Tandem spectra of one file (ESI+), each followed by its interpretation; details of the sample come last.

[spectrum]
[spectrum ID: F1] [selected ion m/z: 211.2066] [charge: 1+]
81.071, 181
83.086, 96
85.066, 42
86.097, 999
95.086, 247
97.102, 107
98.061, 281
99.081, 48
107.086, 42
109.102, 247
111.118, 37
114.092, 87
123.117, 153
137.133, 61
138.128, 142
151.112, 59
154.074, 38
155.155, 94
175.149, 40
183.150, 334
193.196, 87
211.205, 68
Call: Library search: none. No confident formula. Small ions: 155.155 C9H19N2+, 138.128 C9H16N+, 137.133 C10H17+, 123.117 C9H15+, 109.102 C8H13+, 97.102 C7H13+, 95.086 C7H11+, 83.086 C6H11+, 81.071 C6H9+. Retention 5.9 min.

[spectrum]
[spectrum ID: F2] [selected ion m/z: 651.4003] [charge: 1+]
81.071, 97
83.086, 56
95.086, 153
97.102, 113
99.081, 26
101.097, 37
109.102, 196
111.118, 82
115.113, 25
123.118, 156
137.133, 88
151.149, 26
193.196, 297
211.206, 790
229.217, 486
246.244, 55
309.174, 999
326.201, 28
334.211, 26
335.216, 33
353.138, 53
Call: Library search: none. No confident formula. Small ions: 137.133 C10H17+, 123.118 C9H15+, 111.118 C8H15+, 109.102 C8H13+, 97.102 C7H13+, 95.086 C7H11+, 83.086 C6H11+, 81.071 C6H9+. Retention 5.9 min.

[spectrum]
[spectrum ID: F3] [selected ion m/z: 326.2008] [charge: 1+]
81.071, 320 <C6H9+>
83.086, 164 <C6H11+>
85.066, 55 <C5H9O+>
95.086, 434 <C7H11+>
97.102, 304 <C7H13+>
99.081, 81 <C6H11O+>
101.097, 93 <C6H13O+>
109.102, 540 <C8H13+>
111.118, 214 <C8H15+>
113.097, 26
115.112, 60 <C7H15O+>
123.117, 431 <C9H15+>
125.133, 25
127.112, 22
137.133, 217 <C10H17+>
151.149, 54 <C11H19+>
193.196, 504
211.206, 999
229.217, 310 <C14H29O2+>
309.174, 142 <C14H29O5S+>
Call: C14H32NO5S+; most likely C14H28O5S as [M+NH4]+. No structure assigned. Class: Organic sulfuric acids and derivatives. Estimated probability 0.96. Retention 5.9 min.
Ranked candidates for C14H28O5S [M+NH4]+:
39% 13-oxotetradecyl hydrogen sulfate, CC(=O)CCCCCCCCCCCCOS(=O)(=O)O
61% not listed

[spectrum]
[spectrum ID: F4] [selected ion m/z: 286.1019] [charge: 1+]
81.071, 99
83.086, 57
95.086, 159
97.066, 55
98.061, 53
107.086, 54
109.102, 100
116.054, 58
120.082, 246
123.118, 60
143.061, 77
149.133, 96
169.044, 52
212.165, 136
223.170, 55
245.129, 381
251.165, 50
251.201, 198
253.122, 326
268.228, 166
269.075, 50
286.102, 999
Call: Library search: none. No confident formula. Neutral losses: NH3 to 269.075. Small ions: 143.061 C9H7N2+, 120.082 C8H10N+, 107.086 C8H11+, 98.061 C5H8NO+, 95.086 C7H11+, 83.086 C6H11+, 81.071 C6H9+. Possible markers: 120.082 (phenylalanine immonium). Retention 5.9 min.

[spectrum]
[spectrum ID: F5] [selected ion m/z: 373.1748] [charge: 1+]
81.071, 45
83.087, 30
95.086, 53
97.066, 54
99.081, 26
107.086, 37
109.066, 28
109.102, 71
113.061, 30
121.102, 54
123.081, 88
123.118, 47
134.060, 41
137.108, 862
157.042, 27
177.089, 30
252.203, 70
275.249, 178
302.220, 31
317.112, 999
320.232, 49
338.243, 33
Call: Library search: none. No confident formula. Neutral losses: C4H8 to 317.112. Small ions: 137.108 C8H13N2+, 123.081 C8H11O+, 121.102 C9H13+, 109.102 C8H13+, 97.066 C6H9O+, 95.086 C7H11+. Retention 5.9 min.

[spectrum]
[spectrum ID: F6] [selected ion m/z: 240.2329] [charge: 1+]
81.071, 25 <C6H9+>
83.087, 18 <C6H11+>
91.055, 31 <C7H7+>
95.086, 50 <C7H11+>
101.061, 43
102.064, 23
105.071, 137 <C8H9+>
109.102, 39 <C8H13+>
121.102, 61 <C9H13+>
122.097, 76 <C8H12N+>
122.105, 87
123.081, 254 <C8H11O+>
124.084, 332
140.116, 23
162.136, 17
164.116, 42
182.126, 27
183.175, 47 <C12H23O+>
186.137, 24
204.147, 23
222.158, 20
240.233, 999 <precursor>
Call: Best ion formula, uncertain: C15H30NO+. Estimated probability 0.72. Retention 5.9 min.

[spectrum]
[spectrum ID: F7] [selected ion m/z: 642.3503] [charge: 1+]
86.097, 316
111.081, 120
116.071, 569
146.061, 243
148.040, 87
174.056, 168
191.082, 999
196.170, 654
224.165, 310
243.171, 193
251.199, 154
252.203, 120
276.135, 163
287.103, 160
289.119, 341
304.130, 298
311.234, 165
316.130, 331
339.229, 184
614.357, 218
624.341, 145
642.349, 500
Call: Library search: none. No confident formula. Neutral losses: H2O to 624.341, CO to 614.357. Small ions: 116.071 C5H10NO2+, 111.081 C7H11O+, 86.097 C5H12N+. Possible markers: 86.097 (leucine or isoleucine immonium). Retention 5.9 min.

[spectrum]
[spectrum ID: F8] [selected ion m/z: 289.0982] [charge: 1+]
81.071, 20
83.086, 21
95.086, 33
109.102, 24
144.045, 23
167.061, 77 <C11H7N2+>
172.040, 21
185.072, 999 <C11H9N2O+>
213.067, 443 <C12H9N2O2+>
289.098, 772 <precursor>
Call: Tentatively Eudistomin y1, O=C(c1ccc(O)cc1)c1nccc2c1[nH]c1ccccc12 (C18H12N2O2, [M+H]+). Estimated probability 0.52. Retention 6.0 min.
Ranked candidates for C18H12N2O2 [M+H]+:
52% Eudistomin y1, O=C(c1ccc(O)cc1)c1nccc2c1[nH]c1ccccc12
48% not listed

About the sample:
The study covers: Epicoccum, Bacillus
MS platform: Q Exactive
Preparation in this study: Crude extracts of 1 L cultures grown for 1 week; analysed on a Q Exactive mass spectrometer.
Study design: Crude extracts of fungal and bacterial strains isolated from citrus trees under high citrus greening (HLB) pressure were profiled by LC-MS. All strains inhibited Liberibacter crescens in vitro. The design has no replicated comparison groups.
Sample metadata: time: 1 week; material: crude extract of culture
Title: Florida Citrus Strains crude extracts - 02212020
